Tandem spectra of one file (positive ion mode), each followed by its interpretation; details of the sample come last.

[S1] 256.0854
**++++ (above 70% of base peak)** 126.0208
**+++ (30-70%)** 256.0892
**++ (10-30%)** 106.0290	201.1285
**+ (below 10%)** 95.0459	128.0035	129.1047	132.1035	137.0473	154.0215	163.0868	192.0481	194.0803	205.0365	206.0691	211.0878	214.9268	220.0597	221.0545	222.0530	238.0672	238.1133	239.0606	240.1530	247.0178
Unknown. Observed at 41 s.

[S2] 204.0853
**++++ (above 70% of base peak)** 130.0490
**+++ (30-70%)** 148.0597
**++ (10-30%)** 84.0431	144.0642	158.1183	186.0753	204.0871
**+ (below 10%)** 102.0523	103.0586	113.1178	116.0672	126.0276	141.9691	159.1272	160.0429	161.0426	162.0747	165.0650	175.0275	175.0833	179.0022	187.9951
Tentatively 2-(propanoylamino)pentanedioic acid, CCC(=O)NC(CCC(=O)O)C(=O)O (C8H13NO5, [M+H]+). Likely class: Carboxylic acids and derivatives. Confidence 0.56. Observed at 56 s.
Annotated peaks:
204.0871 = precursor
186.0753 = C8H12NO4+ loss of H2O
162.0747 = C6H12NO4+ loss of C2H2O
148.0597 = C5H10NO4+ loss of C3H4O
144.0642 = C6H10NO3+ loss of C2H4O2
130.0490 = C5H8NO3+ loss of C3H6O2
84.0431 = C4H6NO+
Ranked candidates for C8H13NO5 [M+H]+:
2-(propanoylamino)pentanedioic acid, CCC(=O)NC(CCC(=O)O)C(=O)O 0.56
2-amino-3-(2-oxobutanoyloxy)butanoic acid, CCC(=O)C(=O)OC(C)C(N)C(=O)O 0.05
none of these 0.39

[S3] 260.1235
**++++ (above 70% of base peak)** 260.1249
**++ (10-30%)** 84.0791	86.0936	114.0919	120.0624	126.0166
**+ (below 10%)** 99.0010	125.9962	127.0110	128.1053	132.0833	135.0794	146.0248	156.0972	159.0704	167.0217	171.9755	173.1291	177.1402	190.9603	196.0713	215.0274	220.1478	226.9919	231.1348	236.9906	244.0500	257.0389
Low-mass fragments fit 114.0919 C6H12NO+. Observed at 60 s.

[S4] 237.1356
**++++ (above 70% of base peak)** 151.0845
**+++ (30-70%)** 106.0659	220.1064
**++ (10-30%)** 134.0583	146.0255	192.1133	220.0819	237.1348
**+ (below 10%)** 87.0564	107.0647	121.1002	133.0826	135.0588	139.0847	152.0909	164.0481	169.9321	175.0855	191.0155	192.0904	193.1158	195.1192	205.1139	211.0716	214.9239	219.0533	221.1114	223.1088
Neutral losses: CH3NO to 192.1133. Low-mass fragments fit 121.1002 C9H13+. Observed at 70 s.

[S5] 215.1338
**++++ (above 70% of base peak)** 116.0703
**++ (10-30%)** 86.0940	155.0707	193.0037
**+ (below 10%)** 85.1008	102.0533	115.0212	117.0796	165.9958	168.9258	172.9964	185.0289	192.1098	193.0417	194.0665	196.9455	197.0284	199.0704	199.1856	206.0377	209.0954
Unknown. Observed at 88 s.

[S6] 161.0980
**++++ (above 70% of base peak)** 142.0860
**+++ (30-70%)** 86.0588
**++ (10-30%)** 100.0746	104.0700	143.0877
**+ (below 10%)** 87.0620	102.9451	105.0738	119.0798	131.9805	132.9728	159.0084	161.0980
Unassigned. Observed at 98 s.

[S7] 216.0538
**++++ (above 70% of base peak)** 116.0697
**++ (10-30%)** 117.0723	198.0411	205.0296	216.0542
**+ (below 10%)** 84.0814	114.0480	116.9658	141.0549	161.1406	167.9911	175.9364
Low-mass fragments fit 141.0549 C7H9O3+, 84.0814 C5H10N+. Observed at 99 s.

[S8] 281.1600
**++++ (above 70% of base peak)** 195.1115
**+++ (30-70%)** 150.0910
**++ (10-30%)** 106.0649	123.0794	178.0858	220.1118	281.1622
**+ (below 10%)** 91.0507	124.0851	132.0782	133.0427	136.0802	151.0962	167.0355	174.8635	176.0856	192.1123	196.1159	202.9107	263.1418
Likely formula C13H20N4O3 ([M+H]+, ion C13H21N4O3+). Confidence 0.84. Observed at 99 s.
Annotated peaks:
281.1622 = precursor
195.1115 = C10H15N2O2+ loss of C3H6N2O
192.1123 = C10H14N3O+ loss of C3H7NO2
178.0858 = C10H12NO2+
150.0910 = C9H12NO+
123.0794 = C8H11O+
106.0649 = C7H8N+

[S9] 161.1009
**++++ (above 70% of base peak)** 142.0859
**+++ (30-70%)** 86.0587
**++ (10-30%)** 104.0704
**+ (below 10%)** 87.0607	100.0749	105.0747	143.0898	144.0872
Tentative composition C7H14NO3+. The selected precursor is its M+1 isotope peak. Confidence 0.74. Observed at 102 s.

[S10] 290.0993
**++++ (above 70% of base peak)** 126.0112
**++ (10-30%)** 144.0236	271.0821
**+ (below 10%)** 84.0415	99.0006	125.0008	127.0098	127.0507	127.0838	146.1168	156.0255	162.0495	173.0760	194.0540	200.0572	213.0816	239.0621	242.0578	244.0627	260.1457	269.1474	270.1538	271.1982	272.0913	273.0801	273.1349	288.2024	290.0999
Ranked ion formulas (unconfirmed): C11H20N3O2S2+ (47% of fragment height). Observed at 116 s.

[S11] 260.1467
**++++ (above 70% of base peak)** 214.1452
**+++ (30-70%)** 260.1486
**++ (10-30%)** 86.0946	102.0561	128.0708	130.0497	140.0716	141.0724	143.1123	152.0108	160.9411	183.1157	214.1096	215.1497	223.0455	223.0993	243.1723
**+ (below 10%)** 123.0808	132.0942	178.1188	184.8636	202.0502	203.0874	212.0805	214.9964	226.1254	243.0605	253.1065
Not annotated. Observed at 116 s.

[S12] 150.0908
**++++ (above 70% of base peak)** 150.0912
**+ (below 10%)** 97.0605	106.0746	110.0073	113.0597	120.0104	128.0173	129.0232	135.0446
Tentative composition C9H12NO+. May be an in-source fragment. Observed at 116 s.

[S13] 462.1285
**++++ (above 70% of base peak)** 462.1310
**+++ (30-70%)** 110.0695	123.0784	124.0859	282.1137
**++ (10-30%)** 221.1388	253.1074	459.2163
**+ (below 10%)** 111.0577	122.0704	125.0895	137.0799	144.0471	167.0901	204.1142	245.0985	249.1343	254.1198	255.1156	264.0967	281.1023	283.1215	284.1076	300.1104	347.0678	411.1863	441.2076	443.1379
Low-mass fragments fit 124.0859 C6H10N3+, 122.0704 C6H8N3+. Observed at 128 s.

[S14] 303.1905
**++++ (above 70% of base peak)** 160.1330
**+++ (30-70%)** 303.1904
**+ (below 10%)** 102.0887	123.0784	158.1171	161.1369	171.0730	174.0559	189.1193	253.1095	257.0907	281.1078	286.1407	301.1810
Likely formula C14H26N2O5 ([M+H]+, ion C14H27N2O5+). Confidence 0.79. Observed at 133 s.
Annotated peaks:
303.1904 = precursor
160.1330 = C8H18NO2+
158.1171 = C8H16NO2+

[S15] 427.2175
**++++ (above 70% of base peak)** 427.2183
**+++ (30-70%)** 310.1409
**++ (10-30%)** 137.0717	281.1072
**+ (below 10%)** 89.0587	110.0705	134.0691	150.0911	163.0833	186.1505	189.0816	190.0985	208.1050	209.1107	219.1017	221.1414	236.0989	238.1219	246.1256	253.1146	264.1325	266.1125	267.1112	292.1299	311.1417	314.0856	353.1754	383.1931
Low-mass fragments fit 110.0705 C5H8N3+, 89.0587 C4H9O2+. Observed at 137 s.

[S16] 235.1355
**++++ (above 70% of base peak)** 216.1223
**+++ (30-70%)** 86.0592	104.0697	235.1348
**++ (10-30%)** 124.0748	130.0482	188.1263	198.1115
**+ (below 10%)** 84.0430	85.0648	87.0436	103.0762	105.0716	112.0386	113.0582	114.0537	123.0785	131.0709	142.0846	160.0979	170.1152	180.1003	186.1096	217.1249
[M+H]+ of C10H19NO5; a weak lead is Hopantenic acid, CC(C)(CO)C(O)C(=O)NCCCC(=O)O or something close to it. The selected precursor is its M+1 isotope peak. Confidence 0.57. Observed at 137 s.

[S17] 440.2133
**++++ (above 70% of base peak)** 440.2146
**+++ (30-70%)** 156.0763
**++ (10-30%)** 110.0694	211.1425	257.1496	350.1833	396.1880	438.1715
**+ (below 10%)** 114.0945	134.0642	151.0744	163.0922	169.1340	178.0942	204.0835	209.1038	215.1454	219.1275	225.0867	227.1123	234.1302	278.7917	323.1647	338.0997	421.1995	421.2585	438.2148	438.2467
Tentative composition C19H30N5O7+. This ion alone may not settle the call. Confidence 0.58. Observed at 138 s.
Annotated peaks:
440.2146 = precursor
257.1496 = C12H21N2O4+
225.0867 = C10H13N2O4+
211.1425 = C11H19N2O2+
169.1340 = C9H17N2O+
156.0763 = C6H10N3O2+
151.0744 = C9H11O2+

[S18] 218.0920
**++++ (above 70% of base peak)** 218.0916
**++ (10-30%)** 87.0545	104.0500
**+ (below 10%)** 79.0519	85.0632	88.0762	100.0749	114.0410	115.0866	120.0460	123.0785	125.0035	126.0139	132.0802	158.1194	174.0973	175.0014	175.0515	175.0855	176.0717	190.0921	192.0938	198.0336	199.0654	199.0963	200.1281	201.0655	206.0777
Tentative composition C11H12N3O2+. Observed at 141 s.

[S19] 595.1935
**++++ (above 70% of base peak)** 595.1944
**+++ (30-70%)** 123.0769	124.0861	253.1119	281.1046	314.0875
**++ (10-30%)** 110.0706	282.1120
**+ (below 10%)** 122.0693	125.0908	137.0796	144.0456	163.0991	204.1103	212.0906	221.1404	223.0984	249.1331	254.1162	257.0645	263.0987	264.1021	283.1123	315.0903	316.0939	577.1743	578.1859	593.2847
Low-mass fragments fit 124.0861 C6H10N3+, 110.0706 C5H8N3+. Observed at 142 s.

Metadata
Species: Homo sapiens
MS platform: maXis impact HD
Study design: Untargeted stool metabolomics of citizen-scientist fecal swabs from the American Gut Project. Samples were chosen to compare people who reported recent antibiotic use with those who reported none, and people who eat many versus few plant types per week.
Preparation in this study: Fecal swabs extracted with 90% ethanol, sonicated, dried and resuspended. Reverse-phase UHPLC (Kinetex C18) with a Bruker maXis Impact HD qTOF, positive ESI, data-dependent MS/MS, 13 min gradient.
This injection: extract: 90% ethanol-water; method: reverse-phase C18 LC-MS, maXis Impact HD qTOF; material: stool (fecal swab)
Project: American Gut Phase 1 - Metabolomics
Keywords: human, stool, fecal, metabolome
Repository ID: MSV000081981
